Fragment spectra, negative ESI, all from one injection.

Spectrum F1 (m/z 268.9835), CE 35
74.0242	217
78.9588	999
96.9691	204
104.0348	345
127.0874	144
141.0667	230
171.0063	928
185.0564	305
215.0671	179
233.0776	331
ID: Mass differences fit H3PO4 to 171.0063. Retention time: 0.8 min.

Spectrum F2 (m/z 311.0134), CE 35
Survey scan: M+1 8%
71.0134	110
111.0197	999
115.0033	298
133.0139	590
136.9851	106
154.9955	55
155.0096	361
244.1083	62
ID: No annotation. Retention time: 0.9 min.

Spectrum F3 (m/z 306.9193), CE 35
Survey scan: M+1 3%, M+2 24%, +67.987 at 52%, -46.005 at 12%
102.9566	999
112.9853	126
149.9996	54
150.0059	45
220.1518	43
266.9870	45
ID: Reads as inorganic or metal-containing ion. Estimated probability 0.80. Retention time: 9.8 min.

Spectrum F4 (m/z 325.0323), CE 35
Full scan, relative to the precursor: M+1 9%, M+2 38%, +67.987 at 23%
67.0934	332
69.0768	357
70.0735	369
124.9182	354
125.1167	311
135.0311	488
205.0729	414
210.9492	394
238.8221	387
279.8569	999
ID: The ion is C10H11ClN4NaO5-. This ion alone may not settle the call. Much of the strong signal is not assigned to this ion. Retention time: 4.0 min.

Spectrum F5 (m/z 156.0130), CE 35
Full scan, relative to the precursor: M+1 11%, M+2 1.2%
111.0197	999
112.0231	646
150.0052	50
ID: Likely formula C5H4N2O4 ([M-H]-, ion C5H3N2O4-). What was isolated is the M+1 isotope of that ion. Estimated probability 0.91. Retention time: 0.9 min.

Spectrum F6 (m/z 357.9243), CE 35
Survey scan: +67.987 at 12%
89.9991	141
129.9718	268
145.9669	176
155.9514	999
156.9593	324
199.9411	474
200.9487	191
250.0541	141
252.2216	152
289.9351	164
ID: Reads as inorganic or metal-containing ion. Estimated probability 0.65. Retention time: 1.7 min.

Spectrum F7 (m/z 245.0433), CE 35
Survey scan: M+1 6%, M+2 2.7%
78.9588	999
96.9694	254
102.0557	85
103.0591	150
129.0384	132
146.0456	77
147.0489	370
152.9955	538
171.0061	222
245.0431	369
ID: Likely formula C4H11O6P ([M+CH3COO]-, ion C6H14O8P-). This ion alone may not settle the call. Estimated probability 0.88. Retention time: 0.7 min.
Fragment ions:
- 245.0431 = C6H14O8P- (precursor)
- 171.0061 = C3H8O6P- (C3H6O2 lost)
- 152.9955 = C3H6O5P- (C3H8O3 lost)
- 96.9694 = H2O4P- (C6H12O4 lost)
- 78.9588 = O3P- (C6H14O5 lost)

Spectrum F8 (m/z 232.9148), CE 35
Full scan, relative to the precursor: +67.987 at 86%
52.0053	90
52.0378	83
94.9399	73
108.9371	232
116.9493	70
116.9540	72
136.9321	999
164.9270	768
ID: Reads as inorganic or metal-containing ion. Estimated probability 0.80. Retention time: 12.0 min.

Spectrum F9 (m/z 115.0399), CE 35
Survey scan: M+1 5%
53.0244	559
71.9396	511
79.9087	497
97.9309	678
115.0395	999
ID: Best ion formula, uncertain: C5H7O3-. Retention time: 3.8 min.

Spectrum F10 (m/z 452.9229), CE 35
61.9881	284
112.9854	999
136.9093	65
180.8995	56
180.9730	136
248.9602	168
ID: Reads as inorganic or metal-containing ion. Estimated probability 0.80. The spectrum may be mixed. Retention time: 9.9 min.

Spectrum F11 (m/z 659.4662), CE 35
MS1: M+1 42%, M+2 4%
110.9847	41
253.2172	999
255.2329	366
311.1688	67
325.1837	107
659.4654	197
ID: Likely formula C36H69O8P ([M-H]-, ion C36H68O8P-). Class: Glycerophospholipids. Estimated probability 0.98. Retention time: 11.0 min.
Possible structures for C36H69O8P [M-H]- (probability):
- CCCCC=CCCCCCCCCCC(=O)OC(COC(=O)CCCCCCCCCCCCCCC)COP(=O)(O)OC, p=0.29
- not listed, p=0.71
Fragment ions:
- 659.4654 = C36H68O8P- (precursor)
- 255.2329 = C16H31O2-
- 253.2172 = C16H29O2-
- 110.9847 = CH4O4P-

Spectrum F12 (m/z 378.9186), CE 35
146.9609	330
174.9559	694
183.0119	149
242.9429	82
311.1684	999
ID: Reads as inorganic or metal-containing ion. Estimated probability 0.80. The spectrum may be mixed. Retention time: 10.2 min.

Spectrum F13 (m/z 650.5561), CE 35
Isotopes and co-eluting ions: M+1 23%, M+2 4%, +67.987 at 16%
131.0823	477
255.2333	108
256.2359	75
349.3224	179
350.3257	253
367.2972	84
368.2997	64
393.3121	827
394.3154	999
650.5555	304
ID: The ion is C39H73N2O5-. Class: Carboxylic acids and derivatives. What was isolated is the M+1 isotope of that ion. Estimated probability 0.98. Retention time: 10.2 min.

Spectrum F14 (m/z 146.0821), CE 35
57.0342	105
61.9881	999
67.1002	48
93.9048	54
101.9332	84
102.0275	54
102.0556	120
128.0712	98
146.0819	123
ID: Best ion formula, uncertain: C6H12NO3-. Estimated probability 0.85. The spectrum may be mixed. Retention time: 1.2 min.
Fragment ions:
- 146.0819 = C6H12NO3- (precursor)
- 128.0712 = C6H10NO2- (H2O lost)
- 102.0556 = C4H8NO2- (C2H4O lost)
- 57.0342 = C3H5O- (C3H7NO2 lost)

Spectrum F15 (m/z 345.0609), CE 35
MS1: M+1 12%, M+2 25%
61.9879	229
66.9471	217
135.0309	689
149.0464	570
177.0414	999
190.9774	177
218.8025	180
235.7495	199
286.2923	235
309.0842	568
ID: Best ion formula, uncertain: C12H14ClN4O6-. Estimated probability 0.55. Retention time: 5.2 min.
Fragment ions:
- 309.0842 = C12H13N4O6- (HCl lost)
- 177.0414 = C7H5N4O2- (C5H9ClO4 lost)
- 149.0464 = C6H5N4O- (C6H9ClO5 lost)
- 135.0309 = C5H3N4O-

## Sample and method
Species: Vibrio cholerae
Instrument: Thermo Fusion Orbitrap
Strain: N16961 background
Material: bacterial cells
Method: rp neg
Genotype: wild type
Sample: sample source: Bacterial origin
Dataset: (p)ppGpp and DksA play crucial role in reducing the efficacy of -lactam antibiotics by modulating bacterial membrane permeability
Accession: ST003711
